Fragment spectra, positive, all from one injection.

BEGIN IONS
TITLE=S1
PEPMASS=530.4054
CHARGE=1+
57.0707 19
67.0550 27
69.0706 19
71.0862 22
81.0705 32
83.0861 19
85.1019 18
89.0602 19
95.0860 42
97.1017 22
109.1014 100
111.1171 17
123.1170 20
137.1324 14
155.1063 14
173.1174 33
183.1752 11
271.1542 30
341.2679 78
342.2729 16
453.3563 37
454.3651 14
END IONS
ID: Small ions: 173.1174 C9H17O3+, 137.1324 C10H17+, 123.1170 C9H15+, 111.1171 C8H15+, 109.1014 C8H13+, 97.1017 C7H13+, 95.0860 C7H11+, 89.0602 C4H9O2+, 83.0861 C6H11+, 81.0705 C6H9+. Often a marker: 89.0602 (polyethylene glycol unit); isomers are possible. Observed at 23.5 min.

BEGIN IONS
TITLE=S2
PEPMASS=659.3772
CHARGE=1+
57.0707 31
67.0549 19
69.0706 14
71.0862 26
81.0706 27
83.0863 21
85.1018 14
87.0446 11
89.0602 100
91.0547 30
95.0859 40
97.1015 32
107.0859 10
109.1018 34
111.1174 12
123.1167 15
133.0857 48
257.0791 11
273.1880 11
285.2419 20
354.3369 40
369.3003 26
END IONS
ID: Small ions: 133.0857 C6H13O3+, 123.1167 C9H15+, 111.1174 C8H15+, 109.1018 C8H13+, 107.0859 C8H11+, 97.1015 C7H13+, 95.0859 C7H11+, 91.0547 C7H7+, 89.0602 C4H9O2+, 87.0446 C4H7O2+, 85.1018 C6H13+. Often a marker: 133.0857 (polyethylene glycol unit), 91.0547 (benzyl or tropylium), 89.0602 (polyethylene glycol unit); isomers are possible. Observed at 23.5 min.

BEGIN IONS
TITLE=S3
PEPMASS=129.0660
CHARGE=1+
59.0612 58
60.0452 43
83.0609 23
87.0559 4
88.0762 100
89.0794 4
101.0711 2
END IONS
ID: The ion is C5H9N2O2+. Observed at 23.5 min.
Assigned peaks: 59.0612: C2H7N2+ loss of C3H2O2 | 60.0452: C2H6NO+ loss of C3H3NO | 83.0609: C4H7N2+ loss of CH2O2

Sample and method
Organism or sample type: Streptomyces nojiriensis
MS platform: Q Exactive HF
Study design: Test upload of LC-MS data from Streptomyces nojiriensis, strain JCM3382, with three runs that appear to be replicates.
Strain: JCM3382
Data set: Test upload 20210730 test Data set
Accession: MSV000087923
